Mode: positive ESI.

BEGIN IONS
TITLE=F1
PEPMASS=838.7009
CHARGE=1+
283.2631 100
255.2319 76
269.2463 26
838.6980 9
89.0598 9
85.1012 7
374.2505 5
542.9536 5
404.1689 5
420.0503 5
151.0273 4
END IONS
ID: [M+NH4]+ of C46H92O11; a weak lead is CCCCCCCCCCCCCCCC(=O)OCCOCCOCCOCCOCCOCCOCCOCCOCCOCCCCCCCCCCCC or something close to it. Observed at 8.7 min.
Assigned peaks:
838.6980 C46H96NO11+ (precursor)
283.2631 C18H35O2+
255.2319 C16H31O2+
85.1012 C6H13+

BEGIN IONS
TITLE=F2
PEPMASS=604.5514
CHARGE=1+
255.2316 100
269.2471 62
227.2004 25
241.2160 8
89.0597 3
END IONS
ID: Candidate ion formulas, none certain: C35H74NO6+, score 0.82. If right, neutral C35H70O6, [M+NH4]+. Assuming C35H74NO6+: assigned ions: 269.2471 C17H33O2+, 255.2316 C16H31O2+, 241.2160 C15H29O2+, 227.2004 C14H27O2+. Observed at 8.9 min.

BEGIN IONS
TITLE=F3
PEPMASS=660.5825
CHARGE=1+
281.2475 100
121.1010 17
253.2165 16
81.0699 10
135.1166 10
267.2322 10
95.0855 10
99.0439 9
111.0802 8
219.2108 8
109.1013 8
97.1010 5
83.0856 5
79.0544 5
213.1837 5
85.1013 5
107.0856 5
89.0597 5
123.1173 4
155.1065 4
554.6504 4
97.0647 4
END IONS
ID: Fragments with one fitting formula: 135.1166 C10H15+, 111.0802 C7H11O+, 109.1013 C8H13+, 99.0439 C5H7O2+, 97.1010 C7H13+, 95.0855 C7H11+, 83.0856 C6H11+, 81.0699 C6H9+, 79.0544 C6H7+. Observed at 8.3 min.

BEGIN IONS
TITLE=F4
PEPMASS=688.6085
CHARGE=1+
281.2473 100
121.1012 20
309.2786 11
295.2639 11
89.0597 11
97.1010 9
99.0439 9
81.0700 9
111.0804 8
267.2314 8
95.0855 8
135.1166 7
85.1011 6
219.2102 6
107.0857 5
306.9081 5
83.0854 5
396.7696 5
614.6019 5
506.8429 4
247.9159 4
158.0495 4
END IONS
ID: Candidate ion formulas, none certain: C40H82NO7+, score 0.85. Assuming C40H82NO7+: main product ions: 309.2786 C20H37O2+, 295.2639 C19H35O2+, 281.2473 C18H33O2+, 267.2314 C17H31O2+, 219.2102 C16H27+, 135.1166 C10H15+, 111.0804 C7H11O+, 107.0857 C8H11+, 99.0439 C5H7O2+, 97.1010 C7H13+, 95.0855 C7H11+, 85.1011 C6H13+, 83.0854 C6H11+, 81.0700 C6H9+. Observed at 9.4 min.

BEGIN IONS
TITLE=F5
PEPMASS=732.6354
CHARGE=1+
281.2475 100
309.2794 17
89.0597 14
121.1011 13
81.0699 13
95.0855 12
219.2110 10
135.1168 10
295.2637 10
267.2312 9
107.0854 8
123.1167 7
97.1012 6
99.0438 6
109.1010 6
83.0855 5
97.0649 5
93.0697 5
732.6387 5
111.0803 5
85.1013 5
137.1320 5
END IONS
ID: Candidate ion formulas, none certain: C42H86NO8+, score 0.88. Assuming C42H86NO8+: peaks explained: 309.2794 C20H37O2+, 295.2637 C19H35O2+, 281.2475 C18H33O2+, 267.2312 C17H31O2+, 219.2110 C16H27+, 137.1320 C10H17+, 135.1168 C10H15+, 123.1167 C9H15+, 111.0803 C7H11O+, 109.1010 C8H13+, 107.0854 C8H11+, 99.0438 C5H7O2+, 97.1012 C7H13+, 97.0649 C6H9O+, 95.0855 C7H11+, 93.0697 C7H9+, 85.1013 C6H13+, 83.0855 C6H11+, 81.0699 C6H9+. Observed at 9.2 min.

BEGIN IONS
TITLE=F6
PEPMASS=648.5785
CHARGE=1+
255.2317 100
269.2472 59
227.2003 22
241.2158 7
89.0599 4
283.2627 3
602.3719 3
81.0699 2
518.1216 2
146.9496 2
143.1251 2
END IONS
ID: Candidate ion formulas, none certain: C37H78NO7+, score 0.32. Observed at 8.7 min.

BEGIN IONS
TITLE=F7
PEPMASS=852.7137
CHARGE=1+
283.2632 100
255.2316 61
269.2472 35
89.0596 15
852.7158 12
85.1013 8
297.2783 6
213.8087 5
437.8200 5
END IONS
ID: Likely formula C47H94O11 ([M+NH4]+, ion C47H98NO11+). Observed at 9.2 min.
Assigned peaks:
852.7158 C47H98NO11+ (precursor)
297.2783 C19H37O2+
283.2632 C18H35O2+
269.2472 C17H33O2+
255.2316 C16H31O2+
85.1013 C6H13+
Possible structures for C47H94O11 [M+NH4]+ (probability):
0.47 CCCCCCCCCCCCCCCC(=O)OCCOCCOCCOCCOCCOCCOCCOCCOCCOCCCCCCCCCCCCC
0.53 none of these

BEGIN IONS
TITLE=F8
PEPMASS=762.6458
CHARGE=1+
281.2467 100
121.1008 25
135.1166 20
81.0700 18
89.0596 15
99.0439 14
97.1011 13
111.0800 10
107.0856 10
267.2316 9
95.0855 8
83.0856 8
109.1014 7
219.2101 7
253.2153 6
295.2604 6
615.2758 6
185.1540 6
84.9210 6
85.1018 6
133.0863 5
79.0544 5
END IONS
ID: Fragments with one fitting formula: 135.1166 C10H15+, 133.0863 C6H13O3+, 111.0800 C7H11O+, 109.1014 C8H13+, 107.0856 C8H11+, 99.0439 C5H7O2+, 97.1011 C7H13+, 95.0855 C7H11+, 89.0596 C4H9O2+, 83.0856 C6H11+, 81.0700 C6H9+, 79.0544 C6H7+. Observed at 8.7 min.

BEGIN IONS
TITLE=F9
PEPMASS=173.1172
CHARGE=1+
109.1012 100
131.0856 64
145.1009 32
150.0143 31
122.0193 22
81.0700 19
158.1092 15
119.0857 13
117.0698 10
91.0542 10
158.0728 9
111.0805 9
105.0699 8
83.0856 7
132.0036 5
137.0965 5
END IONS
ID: Likely formula C9H16O3 ([M+H]+, ion C9H17O3+). Observed at 5.3 min.

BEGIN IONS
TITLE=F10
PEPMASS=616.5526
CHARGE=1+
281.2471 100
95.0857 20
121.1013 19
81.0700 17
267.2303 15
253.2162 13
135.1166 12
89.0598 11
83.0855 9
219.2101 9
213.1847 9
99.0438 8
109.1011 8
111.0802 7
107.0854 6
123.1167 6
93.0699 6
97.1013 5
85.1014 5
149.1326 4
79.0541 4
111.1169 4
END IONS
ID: Candidate ion formulas, none certain: C36H74NO6+, score 0.24. Fragments with one fitting formula: 135.1166 C10H15+, 123.1167 C9H15+, 111.0802 C7H11O+, 109.1011 C8H13+, 107.0854 C8H11+, 99.0438 C5H7O2+, 97.1013 C7H13+, 95.0857 C7H11+, 93.0699 C7H9+, 89.0598 C4H9O2+, 85.1014 C6H13+, 83.0855 C6H11+, 81.0700 C6H9+. Observed at 8.5 min.

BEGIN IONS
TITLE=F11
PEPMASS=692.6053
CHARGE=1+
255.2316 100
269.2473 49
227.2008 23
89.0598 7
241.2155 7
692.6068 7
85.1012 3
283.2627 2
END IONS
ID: Candidate ion formulas, none certain: C39H82NO8+, score 0.40. Fragments with one fitting formula: 89.0598 C4H9O2+. Observed at 8.6 min.

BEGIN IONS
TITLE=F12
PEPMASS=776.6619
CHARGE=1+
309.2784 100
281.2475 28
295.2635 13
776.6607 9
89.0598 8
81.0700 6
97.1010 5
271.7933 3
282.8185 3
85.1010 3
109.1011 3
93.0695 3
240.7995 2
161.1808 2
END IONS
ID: Fragments with one fitting formula: 89.0598 C4H9O2+, 81.0700 C6H9+. Observed at 9.0 min.

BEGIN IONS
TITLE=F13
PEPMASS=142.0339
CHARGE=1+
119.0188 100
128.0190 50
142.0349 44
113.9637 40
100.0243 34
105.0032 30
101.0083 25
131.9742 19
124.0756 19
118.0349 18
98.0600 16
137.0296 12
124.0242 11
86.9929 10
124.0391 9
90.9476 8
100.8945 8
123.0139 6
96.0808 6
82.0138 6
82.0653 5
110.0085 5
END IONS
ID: Likely magnesium adduct ion: MgC4H8NO3+. Observed at 0.4 min.

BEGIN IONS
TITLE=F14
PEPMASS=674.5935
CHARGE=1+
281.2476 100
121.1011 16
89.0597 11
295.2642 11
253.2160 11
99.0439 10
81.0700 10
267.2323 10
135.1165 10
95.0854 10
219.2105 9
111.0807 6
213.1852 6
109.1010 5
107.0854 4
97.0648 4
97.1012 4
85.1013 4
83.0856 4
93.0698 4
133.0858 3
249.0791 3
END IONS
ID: Candidate ion formulas, none certain: C39H80NO7+, score 0.84. Assuming C39H80NO7+: fragment formulas: 281.2476 C18H33O2+, 267.2323 C17H31O2+, 253.2160 C16H29O2+, 219.2105 C16H27+, 213.1852 C13H25O2+, 135.1165 C10H15+, 111.0807 C7H11O+, 109.1010 C8H13+, 107.0854 C8H11+, 99.0439 C5H7O2+, 95.0854 C7H11+, 81.0700 C6H9+. Observed at 8.9 min.

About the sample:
Species named by the depositors: Homo sapiens
Acquired on: Q Exactive
Sample: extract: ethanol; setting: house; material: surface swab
Title: Homechem LCMS data
